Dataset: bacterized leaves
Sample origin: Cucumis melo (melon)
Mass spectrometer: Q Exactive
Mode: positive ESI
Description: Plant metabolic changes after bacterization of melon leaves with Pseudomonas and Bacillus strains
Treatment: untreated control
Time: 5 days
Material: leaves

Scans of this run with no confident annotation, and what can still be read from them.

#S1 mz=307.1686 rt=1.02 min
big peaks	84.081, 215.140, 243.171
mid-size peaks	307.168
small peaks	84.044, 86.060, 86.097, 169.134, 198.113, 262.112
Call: Candidate ion formulas, none certain: C13H27N2O4S+ (score 0.80, explains 95%). If right, neutral C13H26N2O4S, [M+H]+. If C13H27N2O4S+: fragment formulas: 262.112 C11H20NO4S+, 243.171 C12H23N2O3+, 215.140 C10H19N2O3+, 169.134 C9H17N2O+, 86.060 C4H8NO+, 84.081 C5H10N+, 84.044 C4H6NO+. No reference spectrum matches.

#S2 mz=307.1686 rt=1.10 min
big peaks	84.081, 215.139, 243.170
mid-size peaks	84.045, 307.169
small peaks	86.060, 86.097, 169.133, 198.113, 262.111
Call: Candidate ion formulas, none certain: C13H27N2O4S+ (score 0.84, explains 100%). If right, neutral C13H26N2O4S, [M+H]+. If C13H27N2O4S+: main product ions: 262.111 C11H20NO4S+, 243.170 C12H23N2O3+, 215.139 C10H19N2O3+, 169.133 C9H17N2O+, 86.097 C5H12N+, 86.060 C4H8NO+, 84.081 C5H10N+, 84.045 C4H6NO+. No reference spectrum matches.

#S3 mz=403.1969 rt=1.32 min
big peaks	121.065 [C8H9O+]
mid-size peaks	93.070 [C7H9+], 205.122 [C13H17O2+], 223.133 [C13H19O3+]
small peaks	83.049 [C5H7O+], 91.054 [C7H7+], 127.076 [C7H11O2+], 155.107 [C9H15O2+], 159.117 [C12H15+], 187.112 [C13H15O+]
Call: Ion C19H31O9+, likely [M+H]+ of C19H30O9; structure open. Confidence 0.84.

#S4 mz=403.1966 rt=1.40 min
big peaks	121.065 [C8H9O+]
mid-size peaks	93.070 [C7H9+], 205.122 [C13H17O2+]
small peaks	83.049 [C5H7O+], 127.075 [C7H11O2+], 155.107 [C9H15O2+], 159.117 [C12H15+], 177.128 [C12H17O+], 187.112 [C13H15O+], 223.133 [C13H19O3+]
Call: Ion C19H31O9+, likely [M+H]+ of C19H30O9; structure open. Confidence 0.84.

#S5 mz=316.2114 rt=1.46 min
big peaks	216.123 [C10H18NO4+], 316.212 [precursor]
mid-size peaks	159.065 [C7H11O4+], 176.092 [C7H14NO4+]
small peaks	84.082, 85.065, 99.044 [C5H7O2+], 102.091, 115.039 [C5H7O3+], 154.086
Call: Tentatively COC(=O)CCC(=O)OCCN1C(C)(C)CC(O)CC1(C)C (C16H29NO5, [M+H]+). Confidence 0.66.
Ranked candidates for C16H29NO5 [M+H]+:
- COC(=O)CCC(=O)OCCN1C(C)(C)CC(O)CC1(C)C, p=66%
- C=C(CC(=O)OC)OOCCN1C(C)(C)CC(O)CC1(C)C, p=6%
- COC(=O)CCC(=O)OCCN1C(C)(C)CCC(O)C1(C)C, p=3%
- none of these, p=25%

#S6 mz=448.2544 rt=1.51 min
big peaks	121.065 [C8H9O+], 205.122 [C13H17O2+], 223.133 [C13H19O3+]
small peaks	93.070 [C7H9+], 127.075 [C7H11O2+], 149.096 [C10H13O+], 155.107 [C9H15O2+], 159.117 [C12H15+], 187.112 [C13H15O+], 241.144 [C13H21O4+]
Call: Best ion formula, uncertain: C21H38NO9+. Confidence 0.60.

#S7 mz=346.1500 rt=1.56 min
big peaks	85.029 [C4H5O2+], 107.049 [C7H7O+]
mid-size peaks	97.029 [C5H5O2+], 127.039 [C6H7O3+], 145.049 [C6H9O4+], 149.060 [C9H9O2+], 180.087 [C6H14NO5+]
small peaks	109.028 [C6H5O2+], 215.072, 233.080
Call: [M+NH4]+ of C15H20O8; a weak lead is O=C(O)CCc1ccc(OC2OC(CO)C(O)C(O)C2O)cc1 or something close to it. Likely class: Organooxygen compounds. Confidence 0.59.
Ranked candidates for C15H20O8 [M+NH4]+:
- O=C(O)CCc1ccc(OC2OC(CO)C(O)C(O)C2O)cc1, p=59%
- COC(=O)Cc1ccc(OC2OC(CO)C(O)C(O)C2O)cc1, p=11%
- Dihydromelilotoside, O=C(O)CCc1ccccc1OC1OC(CO)C(O)C(O)C1O, p=4%
- none of these, p=26%

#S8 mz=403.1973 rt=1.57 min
big peaks	121.065 [C8H9O+]
mid-size peaks	93.070 [C7H9+], 205.122 [C13H17O2+]
small peaks	83.049 [C5H7O+], 127.075 [C7H11O2+], 137.096, 155.107 [C9H15O2+], 159.117 [C12H15+], 187.112, 223.133 [C13H19O3+]
Call: Ion C19H31O9+, likely [M+H]+ of C19H30O9; structure open. Confidence 0.84.

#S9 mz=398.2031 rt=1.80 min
big peaks	85.029 [C4H5O2+], 97.029 [C5H5O2+], 115.039 [C5H7O3+], 127.039 [C6H7O3+], 133.050 [C5H9O4+], 145.050 [C6H9O4+]
small peaks	153.091 [C9H13O2+], 163.060 [C6H11O5+], 201.113 [C10H17O4+], 251.726
Call: [M+NH4]+ of C16H28O10; a weak lead is C=C(C)CCOC1OC(COC2OCC(O)C(O)C2O)C(O)C(O)C1O or something close to it. Likely class: Fatty Acyls. Confidence 0.52.
Ranked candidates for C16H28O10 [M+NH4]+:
- C=C(C)CCOC1OC(COC2OCC(O)C(O)C2O)C(O)C(O)C1O, p=8%
- C=C(C)CCOC1OC(COC2OC(CO)C(O)C2O)C(O)C(O)C1O, p=5%
- CCC=CCOC1OC(COC2OCC(O)C(O)C2O)C(O)C(O)C1O, p=5%
- none of these, p=82%

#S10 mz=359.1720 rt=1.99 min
big peaks	197.117 [C11H17O3+]
mid-size peaks	135.117 [C10H15+], 179.107 [C11H15O2+]
small peaks	85.029 [C4H5O2+], 107.086 [C8H11+], 127.039, 133.101 [C10H13+], 161.096 [C11H13O+]
Call: [M+H]+ of C17H26O8; a weak lead is CC1(C)CC(OC2OC(CO)C(O)C(O)C2O)CC2(C)OC(=O)C=C12 or something close to it. Likely class: Organooxygen compounds. Confidence 0.62.
Ranked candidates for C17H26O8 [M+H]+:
- CC1(C)CC(OC2OC(CO)C(O)C(O)C2O)CC2(C)OC(=O)C=C12, p=62%
- none of these, p=38%

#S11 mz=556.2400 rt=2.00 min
big peaks	131.049 [C9H7O+], 137.060 [C8H9O2+], 161.060 [C10H9O2+], 163.076 [C10H11O2+]
mid-size peaks	119.049 [C8H7O+], 133.065 [C9H9O+], 151.076 [C9H11O2+], 175.076 [C11H11O2+], 179.071 [C10H11O3+], 187.076 [C12H11O2+]
Call: [M+NH4]+ of C26H34O12; a weak lead is COc1cc(C(OC2OC(CO)C(O)C(O)C2O)C(CO)Oc2ccc(C=CCO)cc2OC)ccc1O or something close to it. Confidence 0.53.
Ranked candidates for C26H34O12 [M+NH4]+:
- Citrusin A, COc1cc(C=CCO)ccc1OC(CO)C(O)c1ccc(OC2OC(CO)C(O)C(O)C2O)c(OC)c1, p=30%
- COc1ccc(C(OC2OC(CO)C(O)C(O)C2O)C(CO)Oc2ccc(C=CCO)cc2OC)cc1O, p=13%
- COc1cc(C(OC2OC(CO)C(O)C(O)C2O)C(CO)Oc2ccc(C=CCO)cc2OC)ccc1O, p=11%
- COc1cc(C(O)C(CO)Oc2ccc(C=CCOC3OC(CO)C(O)C(O)C3O)cc2OC)ccc1O, p=7%
- COc1cc(C(O)C(COC2OC(CO)C(O)C(O)C2O)Oc2ccc(C=CCO)cc2OC)ccc1O, p=7%
- none of these, p=32%

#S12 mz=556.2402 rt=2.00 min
big peaks	131.049 [C9H7O+], 137.060 [C8H9O2+], 161.060 [C10H9O2+]
mid-size peaks	119.049 [C8H7O+], 151.076 [C9H11O2+], 163.076 [C10H11O2+], 175.075 [C11H11O2+], 179.070 [C10H11O3+], 187.075 [C12H11O2+], 311.128
Call: [M+NH4]+ of C26H34O12; a weak lead is COc1cc(C(OC2OC(CO)C(O)C(O)C2O)C(CO)Oc2ccc(C=CCO)cc2OC)ccc1O or something close to it. Confidence 0.53.
Ranked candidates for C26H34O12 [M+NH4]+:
- Citrusin A, COc1cc(C=CCO)ccc1OC(CO)C(O)c1ccc(OC2OC(CO)C(O)C(O)C2O)c(OC)c1, p=30%
- COc1ccc(C(OC2OC(CO)C(O)C(O)C2O)C(CO)Oc2ccc(C=CCO)cc2OC)cc1O, p=13%
- COc1cc(C(OC2OC(CO)C(O)C(O)C2O)C(CO)Oc2ccc(C=CCO)cc2OC)ccc1O, p=11%
- COc1cc(C(O)C(CO)Oc2ccc(C=CCOC3OC(CO)C(O)C(O)C3O)cc2OC)ccc1O, p=7%
- COc1cc(C(O)C(COC2OC(CO)C(O)C(O)C2O)Oc2ccc(C=CCO)cc2OC)ccc1O, p=7%
- none of these, p=32%

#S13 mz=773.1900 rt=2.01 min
big peaks	219.029 [C11H7O5+], 231.066 [C13H11O4+], 295.060 [C17H11O5+]
mid-size peaks	137.024 [C7H5O3+], 195.029 [C9H7O5+], 261.040 [C13H9O6+], 313.071 [C17H13O6+], 323.055 [C18H11O6+], 329.066 [C17H13O7+], 337.072 [C19H13O6+]
Call: Ion C36H37O19+, likely [M+H]+ of C36H36O19; structure open. Confidence 0.80.

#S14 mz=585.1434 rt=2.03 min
big peaks	585.144 [precursor]
mid-size peaks	365.085 [C15H18NaO9+], 553.117 [C22H26NaO15+]
small peaks	243.992, 271.961, 347.074 [C15H16NaO8+]
Call: Best ion formula, uncertain: C23H30NaO16+. Confidence 0.66.

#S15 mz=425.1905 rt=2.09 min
big peaks	365.169 [C16H26N2NaO6+], 425.190 [precursor]
mid-size peaks	305.147 [C14H22N2NaO4+]
small peaks	256.155 [C13H22NO4+], 301.177, 323.158 [C14H24N2NaO5+], 324.141 [C14H23NNaO6+], 384.163 [C16H27NNaO8+]
Call: Ion C18H30N2NaO8+, likely [M+Na]+ of C18H30N2O8; structure open. Likely class: Carboxylic acids and derivatives. Confidence 0.89.

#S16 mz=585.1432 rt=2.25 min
big peaks	585.143 [precursor]
small peaks	101.958, 286.863, 365.085 [C15H18NaO9+], 379.100 [C16H20NaO9+], 380.414, 525.123 [C21H26NaO14+], 567.134 [C23H28NaO15+]
Call: Ion C23H30NaO16+, likely [M+Na]+ of C23H30O16; structure open. Confidence 0.82.

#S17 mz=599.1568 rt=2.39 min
big peaks	599.158 [precursor]
mid-size peaks	379.100 [C16H20NaO9+], 567.130 [C23H28NaO15+]
small peaks	102.091, 177.198, 198.187, 421.112, 443.352, 539.137 [C22H28NaO14+], 549.111
Call: Ion C24H32NaO16+, likely [M+Na]+ of C24H32O16; structure open. Confidence 0.85.

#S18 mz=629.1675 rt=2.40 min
big peaks	629.169 [precursor]
mid-size peaks	409.111 [C17H22NaO10+], 597.142 [C24H30NaO16+]
small peaks	112.151, 119.038, 329.065 [C17H13O7+], 481.259
Call: Best ion formula, uncertain: C25H34NaO17+. This scan alone may not settle the call. Confidence 0.79.

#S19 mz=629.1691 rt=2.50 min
big peaks	629.169 [precursor]
mid-size peaks	409.110 [C17H22NaO10+]
small peaks	76.038, 391.102 [C19H19O9+], 451.124 [C21H23O11+], 481.133, 569.147 [C23H30NaO15+], 585.903, 597.143 [C24H30NaO16+], 611.158 [C25H32NaO16+]
Call: Ion C25H34NaO17+, likely [M+Na]+ of C25H34O17; structure open. Confidence 0.74.

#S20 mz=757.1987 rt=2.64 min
big peaks	163.039 [C9H7O3+], 313.070 [C17H13O6+]
mid-size peaks	283.060 [C16H11O5+], 337.071 [C19H13O6+], 367.082 [C20H15O7+], 415.102 [C21H19O9+], 433.115 [C21H21O10+]
small peaks	147.044 [C9H7O2+], 379.082 [C21H15O7+], 397.093 [C21H17O8+]
Call: [M+H]+ of C36H36O18; a weak lead is O=C(C=Cc1ccc(O)c(O)c1)OCC1OC(OC2C(c3c(O)cc4oc(-c5ccc(O)cc5)cc(=O)c4c3O)OC(CO)C(O)C2O)C(O)C(O)C1O or something close to it. Likely class: Flavonoids. Confidence 0.53.
Ranked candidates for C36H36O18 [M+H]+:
- O=C(C=Cc1ccc(O)c(O)c1)OCC1OC(OC2C(c3c(O)cc4oc(-c5ccc(O)cc5)cc(=O)c4c3O)OC(CO)C(O)C2O)C(O)C(O)C1O, p=23%
- Isovitexin 7-O-(6'''-caffeoyl)-glucopyranoside, O=C(C=Cc1ccc(O)c(O)c1)OCC1OC(Oc2cc3oc(-c4ccc(O)cc4)cc(=O)c3c(O)c2C2OC(CO)C(O)C(O)C2O)C(O)C(O)C1O, p=8%
- none of these, p=69%

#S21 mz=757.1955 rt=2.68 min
big peaks	163.039 [C9H7O3+]
mid-size peaks	147.044 [C9H7O2+], 283.061 [C16H11O5+], 313.070 [C17H13O6+], 337.070 [C19H13O6+]
small peaks	329.065 [C17H13O7+], 367.082 [C20H15O7+], 397.093 [C21H17O8+], 415.104 [C21H19O9+], 433.112 [C21H21O10+]
Call: [M+H]+ of C36H36O18; a weak lead is O=C(C=Cc1ccc(O)c(O)c1)OCC1OC(OC2C(c3c(O)cc4oc(-c5ccc(O)cc5)cc(=O)c4c3O)OC(CO)C(O)C2O)C(O)C(O)C1O or something close to it. Likely class: Flavonoids. Confidence 0.52.
Ranked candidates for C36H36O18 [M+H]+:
- O=C(C=Cc1ccc(O)c(O)c1)OCC1OC(OC2C(c3c(O)cc4oc(-c5ccc(O)cc5)cc(=O)c4c3O)OC(CO)C(O)C2O)C(O)C(O)C1O, p=23%
- Isovitexin 7-O-(6'''-caffeoyl)-glucopyranoside, O=C(C=Cc1ccc(O)c(O)c1)OCC1OC(Oc2cc3oc(-c4ccc(O)cc4)cc(=O)c3c(O)c2C2OC(CO)C(O)C(O)C2O)C(O)C(O)C1O, p=8%
- none of these, p=69%

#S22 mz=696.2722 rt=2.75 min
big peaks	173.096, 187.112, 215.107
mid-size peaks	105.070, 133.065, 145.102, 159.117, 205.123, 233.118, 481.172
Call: Candidate ion formulas, none certain: C29H46NO18+ (score 0.87, explains 92%). If right, neutral C29H42O18, [M+NH4]+. If C29H46NO18+: peaks explained: 233.118 C14H17O3+, 215.107 C14H15O2+, 205.123 C13H17O2+, 187.112 C13H15O+, 173.096 C12H13O+, 159.117 C12H15+, 145.102 C11H13+, 133.065 C9H9O+, 105.070 C8H9+. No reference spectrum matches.

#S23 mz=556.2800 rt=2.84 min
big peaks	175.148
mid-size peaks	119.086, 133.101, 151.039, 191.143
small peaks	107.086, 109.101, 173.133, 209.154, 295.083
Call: Small ions: 173.133 C13H17+, 133.101 C10H13+, 119.086 C9H11+, 109.101 C8H13+, 107.086 C8H11+. Candidate ion formulas, none certain: C24H46NO11S+ (score 0.20, explains 92%). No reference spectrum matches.

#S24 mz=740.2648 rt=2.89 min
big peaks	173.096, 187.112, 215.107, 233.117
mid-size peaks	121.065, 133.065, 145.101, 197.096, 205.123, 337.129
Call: Small ions: 145.101 C11H13+, 121.065 C8H9O+. Formula: undetermined. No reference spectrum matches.

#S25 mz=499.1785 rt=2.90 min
big peaks	173.096 [C12H13O+], 187.112 [C13H15O+], 215.107 [C14H15O2+]
mid-size peaks	105.070 [C8H9+], 121.065 [C8H9O+], 133.065 [C9H9O+], 145.101 [C11H13+], 197.096 [C14H13O+], 205.122 [C13H17O2+], 233.118 [C14H17O3+]
Call: Best ion formula, uncertain: C23H31O12+. Confidence 0.81.

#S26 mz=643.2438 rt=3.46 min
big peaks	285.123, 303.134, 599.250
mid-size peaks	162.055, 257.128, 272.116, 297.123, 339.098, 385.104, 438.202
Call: Formula: undetermined. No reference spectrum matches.

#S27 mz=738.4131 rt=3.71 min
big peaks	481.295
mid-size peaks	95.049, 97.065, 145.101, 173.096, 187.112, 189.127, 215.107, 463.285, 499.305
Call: Small ions: 145.101 C11H13+, 97.065 C6H9O+, 95.049 C6H7O+. Formula: undetermined. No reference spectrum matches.

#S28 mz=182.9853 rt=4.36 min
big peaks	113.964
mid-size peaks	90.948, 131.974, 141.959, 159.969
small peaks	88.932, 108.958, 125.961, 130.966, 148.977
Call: Likely inorganic or metal-containing ion. Confidence 0.80.

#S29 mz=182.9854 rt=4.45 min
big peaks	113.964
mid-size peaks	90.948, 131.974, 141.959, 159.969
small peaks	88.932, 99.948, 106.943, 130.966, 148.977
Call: Likely inorganic or metal-containing ion. Confidence 0.80.

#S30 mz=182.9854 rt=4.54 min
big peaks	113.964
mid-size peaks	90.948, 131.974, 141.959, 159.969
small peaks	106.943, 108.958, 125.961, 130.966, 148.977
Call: Likely inorganic or metal-containing ion. Confidence 0.80.

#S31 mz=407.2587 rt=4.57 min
big peaks	407.259 [precursor]
mid-size peaks	95.049 [C6H7O+], 145.101 [C11H13+], 171.117 [C13H15+]
small peaks	105.070 [C8H9+], 107.086 [C8H11+], 143.086 [C11H11+], 147.080 [C10H11O+], 157.101 [C12H13+], 165.091 [C10H13O2+]
Call: Best ion formula, uncertain: C27H35O3+. Confidence 0.85.
Ranked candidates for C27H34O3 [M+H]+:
- COc1ccc(C=C2CC3C4CC=C5CC(O)CCC5(C)C4CCC3(C)C2=O)cc1, p=19%
- none of these, p=81%

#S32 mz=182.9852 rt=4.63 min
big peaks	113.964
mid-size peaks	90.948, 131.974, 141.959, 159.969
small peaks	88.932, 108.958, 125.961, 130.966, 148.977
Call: Likely iron adduct ion: FeC5H7N2O2+. Confidence 0.91.

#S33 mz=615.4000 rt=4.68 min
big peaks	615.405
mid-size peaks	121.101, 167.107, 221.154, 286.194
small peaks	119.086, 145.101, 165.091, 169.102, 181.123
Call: Small ions: 169.102 C13H13+, 145.101 C11H13+, 121.101 C9H13+, 119.086 C9H11+. Candidate ion formulas, none certain: C35H55N2O7+ (score 0.15, explains 100%). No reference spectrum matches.

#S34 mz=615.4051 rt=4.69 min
big peaks	615.405 [precursor]
mid-size peaks	93.070 [C7H9+], 119.085 [C9H11+], 121.101 [C9H13+], 165.091 [C10H13O2+], 167.107 [C10H15O2+], 221.154 [C14H21O2+], 233.155 [C15H21O2+], 286.192 [C19H26O2+•], 523.343 [C33H47O5+]
Call: Best ion formula, uncertain: C40H55O5+. Confidence 0.56.
